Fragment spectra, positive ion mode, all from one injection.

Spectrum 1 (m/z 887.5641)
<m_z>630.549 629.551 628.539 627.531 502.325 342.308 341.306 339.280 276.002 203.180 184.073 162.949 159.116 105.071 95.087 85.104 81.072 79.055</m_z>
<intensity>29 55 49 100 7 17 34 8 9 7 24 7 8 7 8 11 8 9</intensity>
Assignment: Likely the lipid PI 38:4 (C47H83O13P, [M+H]+). RT 9.3 min.
Peak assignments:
79.055 C6H7+
95.087 C7H11+
105.071 C8H9+
184.073 C9H12O4+•
203.180 C15H23+
341.306 C21H41O3+
629.551 C41H73O4+

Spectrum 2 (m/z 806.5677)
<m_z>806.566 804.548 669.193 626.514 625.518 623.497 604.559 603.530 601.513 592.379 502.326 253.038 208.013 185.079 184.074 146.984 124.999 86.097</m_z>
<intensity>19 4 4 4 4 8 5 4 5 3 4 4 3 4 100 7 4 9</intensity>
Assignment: Likely the lipid PC 38:6 (C46H80NO8P, [M+H]+). RT 9.3 min.
Peak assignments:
86.097 C5H12N+
184.074 C5H15NO4P+
806.566 C46H81NO8P+ precursor

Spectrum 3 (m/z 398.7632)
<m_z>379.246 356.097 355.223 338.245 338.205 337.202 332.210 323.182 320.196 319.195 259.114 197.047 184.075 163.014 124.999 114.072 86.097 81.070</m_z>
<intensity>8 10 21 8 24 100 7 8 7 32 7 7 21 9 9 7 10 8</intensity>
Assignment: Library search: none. No confident formula. RT 9.4 min.

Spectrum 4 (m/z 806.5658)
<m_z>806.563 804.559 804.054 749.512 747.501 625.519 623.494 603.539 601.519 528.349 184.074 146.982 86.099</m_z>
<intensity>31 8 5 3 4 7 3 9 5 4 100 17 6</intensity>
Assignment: Likely the lipid PC 38:6 (C46H80NO8P, [M+H]+). A better scan would help confirm this. RT 9.4 min.
Peak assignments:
184.074 C5H15NO4P+
528.349 C28H51NO6P+
603.539 C39H71O4+

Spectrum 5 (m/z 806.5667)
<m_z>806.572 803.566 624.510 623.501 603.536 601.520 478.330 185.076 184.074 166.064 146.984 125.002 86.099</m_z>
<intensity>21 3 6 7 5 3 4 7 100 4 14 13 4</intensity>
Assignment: C46H81NO8P+; most likely C46H80NO8P as [M+H]+. No structure assigned. Class: Glycerophospholipids. RT 9.4 min.
Peak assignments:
166.064 C5H13NO3P+
184.074 C5H15NO4P+
603.536 C39H71O4+
806.572 C46H81NO8P+ precursor

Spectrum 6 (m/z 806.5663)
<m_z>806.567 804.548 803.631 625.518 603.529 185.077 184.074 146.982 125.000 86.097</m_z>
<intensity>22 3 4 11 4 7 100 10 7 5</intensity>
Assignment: C46H81NO8P+; most likely C46H80NO8P as [M+H]+. No structure assigned. A better scan would help confirm this. RT 9.4 min.
Peak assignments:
86.097 C5H12N+
125.000 C2H6O4P+
184.074 C5H15NO4P+
806.567 C46H81NO8P+ precursor

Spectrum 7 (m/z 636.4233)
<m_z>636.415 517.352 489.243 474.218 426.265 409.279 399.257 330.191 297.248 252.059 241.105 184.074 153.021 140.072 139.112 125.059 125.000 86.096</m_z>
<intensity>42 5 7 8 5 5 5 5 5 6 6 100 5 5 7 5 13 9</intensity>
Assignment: Likely the lipid PC 24:1;O (C32H62NO9P, [M+H]+). RT 9.5 min.
Peak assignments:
86.096 C5H12N+
125.000 C2H6O4P+
139.112 C9H15O+
140.072 C7H10NO2+
184.074 C5H15NO4P+
426.265 C19H41NO7P+
517.352 C24H54O9P+

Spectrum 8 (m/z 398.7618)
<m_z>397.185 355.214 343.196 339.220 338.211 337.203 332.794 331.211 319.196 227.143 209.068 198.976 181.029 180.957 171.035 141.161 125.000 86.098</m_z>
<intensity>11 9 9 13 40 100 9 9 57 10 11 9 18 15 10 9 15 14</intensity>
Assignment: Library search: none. No confident formula. RT 9.5 min.

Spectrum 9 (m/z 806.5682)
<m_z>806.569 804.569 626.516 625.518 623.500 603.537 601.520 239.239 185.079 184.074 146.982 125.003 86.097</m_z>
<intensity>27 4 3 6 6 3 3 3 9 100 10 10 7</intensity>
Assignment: C46H81NO8P+; most likely C46H80NO8P as [M+H]+. No structure assigned. A better scan would help confirm this. RT 9.5 min.
Peak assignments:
86.097 C5H12N+
184.074 C5H15NO4P+
806.569 C46H81NO8P+ precursor

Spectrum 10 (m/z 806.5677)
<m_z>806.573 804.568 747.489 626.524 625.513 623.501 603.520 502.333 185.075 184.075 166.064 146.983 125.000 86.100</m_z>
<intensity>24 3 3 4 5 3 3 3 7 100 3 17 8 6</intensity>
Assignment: C46H81NO8P+; most likely C46H80NO8P as [M+H]+. No structure assigned. Class: Glycerophospholipids. A better scan would help confirm this. RT 9.5 min.
Peak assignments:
184.075 C5H15NO4P+
806.573 C46H81NO8P+ precursor

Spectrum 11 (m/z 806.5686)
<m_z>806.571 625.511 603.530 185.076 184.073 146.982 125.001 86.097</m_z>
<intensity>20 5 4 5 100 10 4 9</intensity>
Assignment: C46H81NO8P+; most likely C46H80NO8P as [M+H]+. No structure assigned. Class: Glycerophospholipids. RT 9.5 min.
Peak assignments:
86.097 C5H12N+
125.001 C2H6O4P+
184.073 C5H15NO4P+
806.571 C46H81NO8P+ precursor

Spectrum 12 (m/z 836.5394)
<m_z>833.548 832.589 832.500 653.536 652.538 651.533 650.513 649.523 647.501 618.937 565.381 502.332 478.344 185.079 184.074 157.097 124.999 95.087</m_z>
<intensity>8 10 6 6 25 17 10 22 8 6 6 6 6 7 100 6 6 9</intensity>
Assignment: Tentatively the lipid PS 40:6 (C46H78NO10P, [M+H]+). RT 9.5 min.
Peak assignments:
95.087 C7H11+
184.074 C5H15NO4P+
502.332 C26H49NO6P+
653.536 C39H73O7+

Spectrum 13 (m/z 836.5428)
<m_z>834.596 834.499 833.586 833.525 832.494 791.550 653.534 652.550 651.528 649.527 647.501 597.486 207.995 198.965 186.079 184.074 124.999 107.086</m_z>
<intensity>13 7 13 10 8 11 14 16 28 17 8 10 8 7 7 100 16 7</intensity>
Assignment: Likely the lipid PS 40:6 (C46H78NO10P, [M+H]+). RT 9.6 min.
Peak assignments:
107.086 C8H11+
184.074 C5H15NO4P+
198.965 C3H4O8P+
652.550 C39H75NO4P+
791.550 C45H78NO8P+•

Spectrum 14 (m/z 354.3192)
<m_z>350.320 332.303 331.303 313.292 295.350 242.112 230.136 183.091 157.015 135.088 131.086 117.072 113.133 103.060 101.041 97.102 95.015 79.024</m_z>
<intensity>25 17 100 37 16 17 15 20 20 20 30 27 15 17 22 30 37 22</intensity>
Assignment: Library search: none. No confident formula. RT 9.6 min.

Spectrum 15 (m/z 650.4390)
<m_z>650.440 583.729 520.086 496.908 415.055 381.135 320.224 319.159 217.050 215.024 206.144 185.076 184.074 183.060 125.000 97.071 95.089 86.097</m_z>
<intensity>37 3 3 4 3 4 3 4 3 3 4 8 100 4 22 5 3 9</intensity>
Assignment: C33H65NO9P+; most likely C33H64NO9P as [M+H]+. No structure assigned. RT 9.6 min.
Peak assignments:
86.097 C5H12N+
125.000 C2H6O4P+
184.074 C5H15NO4P+
650.440 C33H65NO9P+ precursor

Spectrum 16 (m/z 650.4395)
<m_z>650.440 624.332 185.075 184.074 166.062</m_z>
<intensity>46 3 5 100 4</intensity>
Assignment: Likely the lipid PC 25:1;O (C33H64NO9P, [M+H]+). RT 9.6 min.
Peak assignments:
184.074 C5H15NO4P+
650.440 C33H65NO9P+ precursor

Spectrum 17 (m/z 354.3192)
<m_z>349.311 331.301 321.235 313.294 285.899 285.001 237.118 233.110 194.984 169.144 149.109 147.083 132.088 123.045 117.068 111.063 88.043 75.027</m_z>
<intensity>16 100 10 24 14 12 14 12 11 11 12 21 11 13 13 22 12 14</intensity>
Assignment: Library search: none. No confident formula. RT 9.6 min.

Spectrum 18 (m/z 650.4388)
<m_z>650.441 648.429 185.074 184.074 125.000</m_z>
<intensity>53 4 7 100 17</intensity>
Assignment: Tentatively the lipid PC 25:1;O (C33H64NO9P, [M+H]+). RT 9.7 min.
Peak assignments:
125.000 C2H6O4P+
184.074 C5H15NO4P+
650.441 C33H65NO9P+ precursor

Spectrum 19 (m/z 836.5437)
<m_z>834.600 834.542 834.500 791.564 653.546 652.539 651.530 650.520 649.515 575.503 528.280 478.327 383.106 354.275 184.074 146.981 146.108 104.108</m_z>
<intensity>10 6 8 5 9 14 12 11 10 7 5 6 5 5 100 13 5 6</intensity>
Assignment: Likely the lipid PS 40:6 (C46H78NO10P, [M+H]+). RT 9.7 min.
Peak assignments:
104.108 C5H14NO+
146.981 C3HNO6+•
184.074 C5H15NO4P+
383.106 C21H20O5P+

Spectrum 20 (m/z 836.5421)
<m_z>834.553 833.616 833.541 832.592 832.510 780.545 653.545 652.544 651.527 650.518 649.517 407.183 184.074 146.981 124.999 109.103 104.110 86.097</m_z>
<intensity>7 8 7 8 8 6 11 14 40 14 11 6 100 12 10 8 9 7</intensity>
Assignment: Ion formula probably C44H80NNaO10P+. Another ion of the same compound would help confirm this. RT 9.7 min.
Peak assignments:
86.097 C5H12N+
146.981 C3HNO6+•

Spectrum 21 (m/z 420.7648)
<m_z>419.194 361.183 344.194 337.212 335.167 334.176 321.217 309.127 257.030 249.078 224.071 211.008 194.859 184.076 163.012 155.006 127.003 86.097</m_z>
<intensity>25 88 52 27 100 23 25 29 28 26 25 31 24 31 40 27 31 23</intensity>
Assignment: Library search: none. No confident formula. RT 9.8 min.

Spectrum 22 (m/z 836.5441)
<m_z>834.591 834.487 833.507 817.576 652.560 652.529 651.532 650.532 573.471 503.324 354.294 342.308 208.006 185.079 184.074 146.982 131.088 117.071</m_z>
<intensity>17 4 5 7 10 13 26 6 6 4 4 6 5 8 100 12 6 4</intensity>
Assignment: Likely the lipid PS 40:6 (C46H78NO10P, [M+H]+). RT 9.9 min.
Peak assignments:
117.071 C9H9+
184.074 C5H15NO4P+
650.532 C39H73NO4P+

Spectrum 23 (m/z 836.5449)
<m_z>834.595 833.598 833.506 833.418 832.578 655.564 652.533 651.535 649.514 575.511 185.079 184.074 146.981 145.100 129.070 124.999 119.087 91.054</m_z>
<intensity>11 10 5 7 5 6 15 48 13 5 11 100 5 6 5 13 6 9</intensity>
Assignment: Likely the lipid PS 40:6 (C46H78NO10P, [M+H]+). RT 10.0 min.
Peak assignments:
91.054 C7H7+
119.087 C9H11+
129.070 C10H9+
184.074 C5H15NO4P+

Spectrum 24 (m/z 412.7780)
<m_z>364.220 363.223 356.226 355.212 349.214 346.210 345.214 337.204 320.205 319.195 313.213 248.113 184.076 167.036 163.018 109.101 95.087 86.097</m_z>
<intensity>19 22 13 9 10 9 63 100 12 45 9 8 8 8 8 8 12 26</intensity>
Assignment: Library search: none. No confident formula. RT 10.0 min.

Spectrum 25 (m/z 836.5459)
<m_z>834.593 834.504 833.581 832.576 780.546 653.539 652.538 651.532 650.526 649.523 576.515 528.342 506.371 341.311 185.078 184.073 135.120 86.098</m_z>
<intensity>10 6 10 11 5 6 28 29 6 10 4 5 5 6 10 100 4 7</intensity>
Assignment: Ion formula probably C46H79NO10P+. RT 10.0 min.
Peak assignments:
184.073 C9H12O4+•

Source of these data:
Mass spectrometer: maXis 4G
Study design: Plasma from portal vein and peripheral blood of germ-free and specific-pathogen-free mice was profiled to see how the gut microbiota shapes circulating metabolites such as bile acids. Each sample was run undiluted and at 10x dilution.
This injection: run type: blank
Dataset: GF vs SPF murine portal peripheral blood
